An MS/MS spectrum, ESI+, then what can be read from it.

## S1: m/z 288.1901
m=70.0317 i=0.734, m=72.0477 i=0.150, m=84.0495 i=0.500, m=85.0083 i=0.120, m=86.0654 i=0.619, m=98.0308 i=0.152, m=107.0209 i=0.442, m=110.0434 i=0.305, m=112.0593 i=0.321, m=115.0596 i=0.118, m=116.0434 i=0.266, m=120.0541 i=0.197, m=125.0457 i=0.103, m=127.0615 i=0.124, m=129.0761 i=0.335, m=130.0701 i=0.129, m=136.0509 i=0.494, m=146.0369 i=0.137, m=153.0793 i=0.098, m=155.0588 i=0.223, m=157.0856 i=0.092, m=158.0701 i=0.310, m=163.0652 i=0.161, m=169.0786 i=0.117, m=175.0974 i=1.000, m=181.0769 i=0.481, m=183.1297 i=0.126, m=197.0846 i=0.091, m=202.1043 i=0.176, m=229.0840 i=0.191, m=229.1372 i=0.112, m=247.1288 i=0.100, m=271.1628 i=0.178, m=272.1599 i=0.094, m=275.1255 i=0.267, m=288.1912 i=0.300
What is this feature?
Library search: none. No formula scored well. Mass differences fit NH3 to 271.1628. Eluted at 22 s.

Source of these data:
Source: Paenibacillus
Instrument: impact HD
Preparation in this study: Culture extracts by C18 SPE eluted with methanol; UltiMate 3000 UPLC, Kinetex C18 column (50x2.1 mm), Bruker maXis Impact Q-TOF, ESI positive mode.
This injection: material: bacterial culture extract; medium: Nutrient Broth; time: 48 h
Title: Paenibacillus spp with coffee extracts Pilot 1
